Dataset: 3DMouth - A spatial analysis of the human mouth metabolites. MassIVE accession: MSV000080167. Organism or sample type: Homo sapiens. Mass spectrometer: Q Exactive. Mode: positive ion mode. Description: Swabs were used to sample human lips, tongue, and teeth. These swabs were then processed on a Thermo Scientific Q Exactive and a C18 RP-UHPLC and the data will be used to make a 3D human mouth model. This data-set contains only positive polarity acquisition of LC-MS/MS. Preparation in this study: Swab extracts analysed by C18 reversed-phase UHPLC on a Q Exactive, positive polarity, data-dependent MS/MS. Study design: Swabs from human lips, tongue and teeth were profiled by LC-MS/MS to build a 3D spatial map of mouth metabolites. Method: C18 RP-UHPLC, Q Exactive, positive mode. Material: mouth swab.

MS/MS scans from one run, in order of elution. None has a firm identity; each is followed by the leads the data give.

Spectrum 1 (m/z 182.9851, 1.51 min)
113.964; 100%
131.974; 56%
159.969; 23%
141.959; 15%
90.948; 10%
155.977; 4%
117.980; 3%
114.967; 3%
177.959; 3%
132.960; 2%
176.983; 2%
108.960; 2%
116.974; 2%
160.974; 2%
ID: Reads as inorganic or metal-containing ion. Confidence 0.80.

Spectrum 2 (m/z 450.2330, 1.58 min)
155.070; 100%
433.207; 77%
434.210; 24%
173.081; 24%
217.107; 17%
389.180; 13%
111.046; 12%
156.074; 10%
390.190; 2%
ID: [M+NH4]+ of C20H32O10, probably 1,4,7,14,17,20-hexaoxacyclohexacosane-8,13,21,26-tetrone, O=C1CCCCC(=O)OCCOCCOC(=O)CCCCC(=O)OCCOCCO1. Class: Carboxylic acids and derivatives. Confidence 0.74.
Structure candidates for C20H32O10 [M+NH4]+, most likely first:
1,4,7,14,17,20-hexaoxacyclohexacosane-8,13,21,26-tetrone, O=C1CCCCC(=O)OCCOCCOC(=O)CCCCC(=O)OCCOCCO1: 0.74
something else: 0.26
Peak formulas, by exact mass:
111.046 C6H7O2+
217.107 C10H17O5+
389.180 C18H29O9+ (C2H7NO lost)
433.207 C20H33O10+ (NH3 lost)

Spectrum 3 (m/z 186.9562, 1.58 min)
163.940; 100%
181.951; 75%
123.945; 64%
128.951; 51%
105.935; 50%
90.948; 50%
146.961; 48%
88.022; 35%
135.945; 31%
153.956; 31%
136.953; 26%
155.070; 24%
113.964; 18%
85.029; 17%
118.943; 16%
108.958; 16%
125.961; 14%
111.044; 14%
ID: Reads as inorganic or metal-containing ion. Confidence 0.80.

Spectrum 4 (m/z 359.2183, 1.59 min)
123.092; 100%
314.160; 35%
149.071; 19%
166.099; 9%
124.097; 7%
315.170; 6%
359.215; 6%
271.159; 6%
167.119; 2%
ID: Ion formula probably C18H27N6O2+. Confidence 0.65.
Peak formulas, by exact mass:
123.092 C7H11N2+
149.071 C8H9N2O+
314.160 C16H20N5O2+ (C2H7N lost)

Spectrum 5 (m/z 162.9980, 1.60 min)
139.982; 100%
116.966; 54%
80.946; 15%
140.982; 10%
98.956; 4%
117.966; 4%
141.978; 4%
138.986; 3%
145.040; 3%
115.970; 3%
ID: Reads as inorganic or metal-containing ion. Confidence 0.80.

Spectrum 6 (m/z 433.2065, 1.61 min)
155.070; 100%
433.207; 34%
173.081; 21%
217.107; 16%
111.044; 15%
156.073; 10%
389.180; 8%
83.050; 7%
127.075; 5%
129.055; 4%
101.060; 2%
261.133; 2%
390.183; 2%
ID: [M+H]+ of C20H32O10; best candidate, uncertain: 1,4,7,14,17,20-hexaoxacyclohexacosane-8,13,21,26-tetrone, O=C1CCCCC(=O)OCCOCCOC(=O)CCCCC(=O)OCCOCCO1. Class: Carboxylic acids and derivatives. Confidence 0.67.
Structure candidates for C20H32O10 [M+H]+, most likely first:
1,4,7,14,17,20-hexaoxacyclohexacosane-8,13,21,26-tetrone, O=C1CCCCC(=O)OCCOCCOC(=O)CCCCC(=O)OCCOCCO1: 0.67
something else: 0.33
Peak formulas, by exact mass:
83.050 C5H7O+
111.044 C6H7O2+
127.075 C7H11O2+
217.107 C10H17O5+
389.180 C18H29O9+ (C2H4O lost)
433.207 C20H33O10+ (precursor)

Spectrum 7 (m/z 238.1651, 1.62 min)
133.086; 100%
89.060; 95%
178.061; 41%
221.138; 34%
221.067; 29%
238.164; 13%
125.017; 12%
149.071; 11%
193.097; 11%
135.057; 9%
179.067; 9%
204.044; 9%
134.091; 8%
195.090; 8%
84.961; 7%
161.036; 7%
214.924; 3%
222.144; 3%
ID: [M+NH4]+ of C10H20O5; best candidate, uncertain: 15-Crown-5, C1COCCOCCOCCOCCO1. Confidence 0.58.
Structure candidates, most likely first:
15-Crown-5, C1COCCOCCOCCOCCO1 as [M+NH4]+: 0.58
2-[2-[2-[2-(2-aminoethoxy)ethoxy]ethoxy]ethoxy]ethanol, NCCOCCOCCOCCOCCO as [M+H]+: 0.05
something else: 0.37
Peak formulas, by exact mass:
89.060 C4H9O2+
221.138 C10H21O5+ (NH3 lost)
238.164 C10H24NO5+ (precursor)

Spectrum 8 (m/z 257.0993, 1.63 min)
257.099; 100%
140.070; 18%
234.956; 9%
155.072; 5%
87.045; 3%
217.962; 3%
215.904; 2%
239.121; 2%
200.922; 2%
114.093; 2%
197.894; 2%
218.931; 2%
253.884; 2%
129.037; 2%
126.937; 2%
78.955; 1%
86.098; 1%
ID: The ion is C10H18NaO6+. Another ion of the same compound would help confirm this.

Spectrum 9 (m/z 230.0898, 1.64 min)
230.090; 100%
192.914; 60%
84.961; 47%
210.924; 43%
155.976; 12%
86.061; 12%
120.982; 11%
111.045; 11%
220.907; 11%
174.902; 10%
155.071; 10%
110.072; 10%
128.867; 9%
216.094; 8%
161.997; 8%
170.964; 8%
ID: The ion is C10H13N3NaO2+. Another ion of the same compound would help confirm this.

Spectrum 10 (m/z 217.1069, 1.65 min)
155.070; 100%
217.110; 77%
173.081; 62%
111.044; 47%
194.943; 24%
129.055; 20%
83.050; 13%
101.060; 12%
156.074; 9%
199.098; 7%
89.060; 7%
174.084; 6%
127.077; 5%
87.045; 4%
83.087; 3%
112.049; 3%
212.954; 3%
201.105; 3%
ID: Ion formula probably C10H17O5+. Confidence 0.86.
Peak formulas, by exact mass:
83.050 C5H7O+
87.045 C4H7O2+
89.060 C4H9O2+
101.060 C5H9O2+
111.044 C6H7O2+
127.077 C7H11O2+ (C3H6O3 lost)
129.055 C6H9O3+ (C4H8O2 lost)
199.098 C10H15O4+ (H2O lost)
217.110 C10H17O5+ (precursor)

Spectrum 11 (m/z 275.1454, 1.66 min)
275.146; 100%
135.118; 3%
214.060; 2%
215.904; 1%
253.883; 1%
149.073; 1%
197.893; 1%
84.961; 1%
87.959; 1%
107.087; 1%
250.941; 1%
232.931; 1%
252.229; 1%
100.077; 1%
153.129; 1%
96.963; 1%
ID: The ion is C11H24NaO6+. Another ion of the same compound would help confirm this.

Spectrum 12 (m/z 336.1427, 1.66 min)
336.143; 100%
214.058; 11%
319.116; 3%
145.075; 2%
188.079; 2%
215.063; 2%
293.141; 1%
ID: Likely formula C16H19N5O2 ([M+Na]+, ion C16H19N5NaO2+). Confidence 0.82.
Peak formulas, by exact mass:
188.079 C8H11N3NaO+
214.058 C9H9N3NaO2+
293.141 C15H18N4NaO+ (HNCO lost)
319.116 C16H16N4NaO2+ (NH3 lost)
336.143 C16H19N5NaO2+ (precursor)

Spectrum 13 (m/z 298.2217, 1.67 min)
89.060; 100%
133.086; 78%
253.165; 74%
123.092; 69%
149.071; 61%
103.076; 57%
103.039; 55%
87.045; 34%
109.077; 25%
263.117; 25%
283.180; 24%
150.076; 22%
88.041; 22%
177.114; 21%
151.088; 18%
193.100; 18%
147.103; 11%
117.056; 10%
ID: Ion formula probably C13H32NO6+. This scan alone may not settle the call. Confidence 0.75.
Peak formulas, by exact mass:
87.045 C4H7O2+
89.060 C4H9O2+
103.039 C4H7O3+
103.076 C5H11O2+
117.056 C5H9O3+
147.103 C7H15O3+
253.165 C11H25O6+ (C2H7N lost)

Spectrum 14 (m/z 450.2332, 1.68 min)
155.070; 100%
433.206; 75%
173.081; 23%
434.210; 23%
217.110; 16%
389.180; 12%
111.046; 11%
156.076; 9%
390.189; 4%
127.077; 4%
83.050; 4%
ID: [M+NH4]+ of C20H32O10, probably 1,4,7,14,17,20-hexaoxacyclohexacosane-8,13,21,26-tetrone, O=C1CCCCC(=O)OCCOCCOC(=O)CCCCC(=O)OCCOCCO1. Class: Carboxylic acids and derivatives. Confidence 0.74.
Structure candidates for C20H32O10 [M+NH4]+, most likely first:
1,4,7,14,17,20-hexaoxacyclohexacosane-8,13,21,26-tetrone, O=C1CCCCC(=O)OCCOCCOC(=O)CCCCC(=O)OCCOCCO1: 0.74
something else: 0.26
Peak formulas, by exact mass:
111.046 C6H7O2+
127.077 C7H11O2+
389.180 C18H29O9+ (C2H7NO lost)
433.206 C20H33O10+ (NH3 lost)

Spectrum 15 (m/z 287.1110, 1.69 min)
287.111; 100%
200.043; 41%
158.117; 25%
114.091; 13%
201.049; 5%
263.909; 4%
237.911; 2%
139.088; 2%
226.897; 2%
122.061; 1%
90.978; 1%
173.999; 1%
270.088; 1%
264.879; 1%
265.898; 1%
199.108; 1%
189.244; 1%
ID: Likely formula C12H16N4O3 ([M+Na]+, ion C12H16N4NaO3+). Another ion of the same compound would help confirm this. Confidence 0.80.
Peak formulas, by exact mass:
114.091 C6H12NO+
139.088 C7H11N2O+
200.043 C8H7N3NaO2+ (C4H9NO lost)
287.111 C12H16N4NaO3+ (precursor)

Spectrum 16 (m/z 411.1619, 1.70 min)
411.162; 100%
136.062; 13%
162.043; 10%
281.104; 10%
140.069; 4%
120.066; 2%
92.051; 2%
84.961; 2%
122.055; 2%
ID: Likely formula C16H22N6O7 ([M+H]+, ion C16H23N6O7+). This scan alone may not settle the call. Confidence 0.73.
Peak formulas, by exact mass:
92.051 C6H6N+
120.066 C4H10NO3+
411.162 C16H23N6O7+ (precursor)

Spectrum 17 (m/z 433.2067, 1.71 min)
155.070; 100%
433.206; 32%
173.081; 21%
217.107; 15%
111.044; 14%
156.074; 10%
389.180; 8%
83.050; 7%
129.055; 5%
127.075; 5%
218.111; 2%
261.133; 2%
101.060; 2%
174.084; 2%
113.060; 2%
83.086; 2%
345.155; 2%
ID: [M+H]+ of C20H32O10; best candidate, uncertain: 1,4,7,14,17,20-hexaoxacyclohexacosane-8,13,21,26-tetrone, O=C1CCCCC(=O)OCCOCCOC(=O)CCCCC(=O)OCCOCCO1. Class: Carboxylic acids and derivatives. Confidence 0.67.
Structure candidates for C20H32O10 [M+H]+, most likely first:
1,4,7,14,17,20-hexaoxacyclohexacosane-8,13,21,26-tetrone, O=C1CCCCC(=O)OCCOCCOC(=O)CCCCC(=O)OCCOCCO1: 0.67
something else: 0.33
Peak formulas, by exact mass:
83.050 C5H7O+
111.044 C6H7O2+
127.075 C7H11O2+
129.055 C6H9O3+
217.107 C10H17O5+
389.180 C18H29O9+ (C2H4O lost)
433.206 C20H33O10+ (precursor)

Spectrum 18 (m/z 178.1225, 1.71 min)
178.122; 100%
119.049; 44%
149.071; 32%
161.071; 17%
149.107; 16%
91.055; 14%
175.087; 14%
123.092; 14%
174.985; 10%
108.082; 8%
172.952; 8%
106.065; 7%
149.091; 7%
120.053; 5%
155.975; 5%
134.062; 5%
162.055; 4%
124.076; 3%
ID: Ion formula probably C11H16NO+.

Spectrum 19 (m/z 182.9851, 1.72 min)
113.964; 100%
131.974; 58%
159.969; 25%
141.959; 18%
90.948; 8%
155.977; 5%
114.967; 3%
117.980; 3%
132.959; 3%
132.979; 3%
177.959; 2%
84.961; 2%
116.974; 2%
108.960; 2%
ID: Reads as inorganic or metal-containing ion. Confidence 0.80.

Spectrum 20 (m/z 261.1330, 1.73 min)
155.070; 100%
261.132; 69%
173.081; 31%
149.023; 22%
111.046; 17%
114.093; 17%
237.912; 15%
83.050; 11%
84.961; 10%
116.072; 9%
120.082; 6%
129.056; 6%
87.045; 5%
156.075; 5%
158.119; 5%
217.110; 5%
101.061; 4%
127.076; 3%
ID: Probably not a sample metabolite as such: magnesium adduct ion, MgC12H19N3O2+. Confidence 0.65.

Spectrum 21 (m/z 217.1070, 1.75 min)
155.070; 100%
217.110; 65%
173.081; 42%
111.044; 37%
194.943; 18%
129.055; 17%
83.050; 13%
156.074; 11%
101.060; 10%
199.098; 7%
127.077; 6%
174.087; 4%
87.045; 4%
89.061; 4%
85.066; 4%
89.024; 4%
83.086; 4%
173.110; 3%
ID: Ion formula probably C10H17O5+. Confidence 0.86.
Peak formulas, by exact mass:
83.050 C5H7O+
87.045 C4H7O2+
89.061 C4H9O2+
101.060 C5H9O2+
111.044 C6H7O2+
127.077 C7H11O2+ (C3H6O3 lost)
129.055 C6H9O3+ (C4H8O2 lost)
199.098 C10H15O4+ (H2O lost)
217.110 C10H17O5+ (precursor)

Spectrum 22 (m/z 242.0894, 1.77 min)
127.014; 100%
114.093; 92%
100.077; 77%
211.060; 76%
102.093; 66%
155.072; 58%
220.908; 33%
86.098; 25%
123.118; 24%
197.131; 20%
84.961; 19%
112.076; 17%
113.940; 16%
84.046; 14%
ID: The ion is C11H13N3NaO2+. Another ion of the same compound would help confirm this.

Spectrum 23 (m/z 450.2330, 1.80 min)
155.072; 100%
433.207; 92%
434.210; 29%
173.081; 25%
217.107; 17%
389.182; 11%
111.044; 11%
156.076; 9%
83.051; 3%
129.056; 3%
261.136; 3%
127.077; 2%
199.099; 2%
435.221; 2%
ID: [M+NH4]+ of C20H32O10, probably 1,4,7,14,17,20-hexaoxacyclohexacosane-8,13,21,26-tetrone, O=C1CCCCC(=O)OCCOCCOC(=O)CCCCC(=O)OCCOCCO1. Class: Carboxylic acids and derivatives. Confidence 0.74.
Structure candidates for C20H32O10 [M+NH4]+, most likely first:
1,4,7,14,17,20-hexaoxacyclohexacosane-8,13,21,26-tetrone, O=C1CCCCC(=O)OCCOCCOC(=O)CCCCC(=O)OCCOCCO1: 0.74
something else: 0.26
Peak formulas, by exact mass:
111.044 C6H7O2+
217.107 C10H17O5+
389.182 C18H29O9+ (C2H7NO lost)
433.207 C20H33O10+ (NH3 lost)

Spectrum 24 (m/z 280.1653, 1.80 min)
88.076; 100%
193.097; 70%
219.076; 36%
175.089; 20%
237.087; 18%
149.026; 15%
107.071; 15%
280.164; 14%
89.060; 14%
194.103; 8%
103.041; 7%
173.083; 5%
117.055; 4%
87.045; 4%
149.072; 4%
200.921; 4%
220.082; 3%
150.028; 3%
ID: Ion formula probably C14H22N3O3+. Confidence 0.52.
Peak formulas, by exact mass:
87.045 C4H7O2+
88.076 C4H10NO+
103.041 C4H7O3+
107.071 C4H11O3+
117.055 C5H9O3+
175.089 C10H11N2O+
193.097 C10H13N2O2+ (C4H9NO lost)
280.164 C14H22N3O3+ (precursor)

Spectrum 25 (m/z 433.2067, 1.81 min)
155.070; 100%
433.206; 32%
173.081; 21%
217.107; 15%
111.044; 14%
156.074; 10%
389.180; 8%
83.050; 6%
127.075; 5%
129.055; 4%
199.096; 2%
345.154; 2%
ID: [M+H]+ of C20H32O10; best candidate, uncertain: 1,4,7,14,17,20-hexaoxacyclohexacosane-8,13,21,26-tetrone, O=C1CCCCC(=O)OCCOCCOC(=O)CCCCC(=O)OCCOCCO1. Confidence 0.67.
Structure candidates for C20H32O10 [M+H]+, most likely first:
1,4,7,14,17,20-hexaoxacyclohexacosane-8,13,21,26-tetrone, O=C1CCCCC(=O)OCCOCCOC(=O)CCCCC(=O)OCCOCCO1: 0.67
something else: 0.33
Peak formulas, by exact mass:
83.050 C5H7O+
111.044 C6H7O2+
127.075 C7H11O2+
129.055 C6H9O3+
217.107 C10H17O5+
389.180 C18H29O9+ (C2H4O lost)
433.206 C20H33O10+ (precursor)
